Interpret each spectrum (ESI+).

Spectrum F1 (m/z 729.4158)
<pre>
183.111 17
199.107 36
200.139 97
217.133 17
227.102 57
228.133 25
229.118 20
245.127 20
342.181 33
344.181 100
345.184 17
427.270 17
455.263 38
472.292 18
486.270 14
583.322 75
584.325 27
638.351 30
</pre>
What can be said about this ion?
Precursor loses C3H9NO2 to 638.351. Formula: undetermined. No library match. Elutes at 5.8 min.

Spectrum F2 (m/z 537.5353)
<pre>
281.295 14 <C18H37N2+>
282.278 100 <C18H36NO+>
283.284 27
299.306 15 <C18H39N2O+>
300.307 5
537.536 6 <precursor>
</pre>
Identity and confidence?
[M+H]+ of C34H68N2O2; a weak lead is N-[2-(hexadecanoylamino)ethyl]hexadecanamide, CCCCCCCCCCCCCCCC(=O)NCCNC(=O)CCCCCCCCCCCCCCC or something close to it. Likely class: Fatty Acyls. Elutes at 6.3 min.
Structure candidates for C34H68N2O2 [M+H]+, most likely first: N-[2-(hexadecanoylamino)ethyl]hexadecanamide, CCCCCCCCCCCCCCCC(=O)NCCNC(=O)CCCCCCCCCCCCCCC (68%); other (32%)

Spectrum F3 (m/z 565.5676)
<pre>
113.062 5
177.063 4
217.136 3
281.291 14 <C18H37N2+>
282.234 3
282.279 60 <C18H36NO+>
283.282 11
299.303 20 <C18H39N2O+>
300.308 4
309.331 12
310.309 100 <C20H40NO+>
311.310 12
327.337 10 <C20H43N2O+>
328.339 3
357.135 5
395.280 3
497.235 4
562.388 5
</pre>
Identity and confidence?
[M+H]+ of C36H72N2O2; probably N-[2-(hexadecanoylamino)ethyl]octadecanamide, CCCCCCCCCCCCCCCCCC(=O)NCCNC(=O)CCCCCCCCCCCCCCC or a near isomer. Likely class: Fatty Acyls. Elutes at 6.4 min.
Structure candidates for C36H72N2O2 [M+H]+, most likely first: N-[2-(hexadecanoylamino)ethyl]octadecanamide, CCCCCCCCCCCCCCCCCC(=O)NCCNC(=O)CCCCCCCCCCCCCCC (73%); other (27%)

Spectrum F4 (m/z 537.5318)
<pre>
281.294 11 <C18H37N2+>
282.277 100 <C18H36NO+>
283.282 20
284.290 4
299.307 20
537.532 10 <precursor>
</pre>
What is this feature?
[M+H]+ of C34H68N2O2; a weak lead is N-[2-(hexadecanoylamino)ethyl]hexadecanamide, CCCCCCCCCCCCCCCC(=O)NCCNC(=O)CCCCCCCCCCCCCCC or something close to it. Likely class: Fatty Acyls. A better scan would help confirm this. Elutes at 6.4 min.
Structure candidates for C34H68N2O2 [M+H]+, most likely first: N-[2-(hexadecanoylamino)ethyl]hexadecanamide, CCCCCCCCCCCCCCCC(=O)NCCNC(=O)CCCCCCCCCCCCCCC (59%); other (41%)

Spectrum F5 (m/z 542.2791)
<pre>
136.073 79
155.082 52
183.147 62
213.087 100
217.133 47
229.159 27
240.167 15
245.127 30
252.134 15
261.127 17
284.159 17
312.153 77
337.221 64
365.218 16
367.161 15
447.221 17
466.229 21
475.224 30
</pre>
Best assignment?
Formula: undetermined. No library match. Elutes at 5.9 min.

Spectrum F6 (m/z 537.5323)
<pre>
281.294 14 <C18H37N2+>
282.279 100 <C18H36NO+>
283.255 5
283.285 17
299.304 13 <C18H39N2O+>
300.301 3
</pre>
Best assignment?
[M+H]+ of C34H68N2O2; a weak lead is N-[2-(hexadecanoylamino)ethyl]hexadecanamide, CCCCCCCCCCCCCCCC(=O)NCCNC(=O)CCCCCCCCCCCCCCC or something close to it. Likely class: Fatty Acyls. Elutes at 6.4 min.
Structure candidates for C34H68N2O2 [M+H]+, most likely first: N-[2-(hexadecanoylamino)ethyl]hexadecanamide, CCCCCCCCCCCCCCCC(=O)NCCNC(=O)CCCCCCCCCCCCCCC (67%); other (33%)

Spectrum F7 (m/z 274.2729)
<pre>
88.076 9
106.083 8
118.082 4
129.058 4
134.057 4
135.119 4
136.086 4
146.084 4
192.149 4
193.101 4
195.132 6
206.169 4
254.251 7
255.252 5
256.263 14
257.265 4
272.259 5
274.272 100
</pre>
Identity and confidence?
The ion is C16H36NO2+. Elutes at 6.1 min.

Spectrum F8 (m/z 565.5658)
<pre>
118.082 3
125.078 4
145.101 3
239.114 4
281.290 18
282.277 92 <C18H36NO+>
283.277 16
299.305 25 <C18H39N2O+>
300.308 7
309.325 10 <C20H41N2+>
310.309 100 <C20H40NO+>
311.315 27
327.231 4
327.337 23 <C20H43N2O+>
328.288 3
328.341 5
</pre>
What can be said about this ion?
[M+H]+ of C36H72N2O2; probably N-[2-(hexadecanoylamino)ethyl]octadecanamide, CCCCCCCCCCCCCCCCCC(=O)NCCNC(=O)CCCCCCCCCCCCCCC or a near isomer. Elutes at 6.5 min.
Structure candidates for C36H72N2O2 [M+H]+, most likely first: N-[2-(hexadecanoylamino)ethyl]octadecanamide, CCCCCCCCCCCCCCCCCC(=O)NCCNC(=O)CCCCCCCCCCCCCCC (73%); other (27%)

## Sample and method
Source: Staphylococcus aureus
MS platform: impact
Medium: CA-MHB
Strain: LAC
Time: 2.0 h
Method: positive polarity, MS2
Title: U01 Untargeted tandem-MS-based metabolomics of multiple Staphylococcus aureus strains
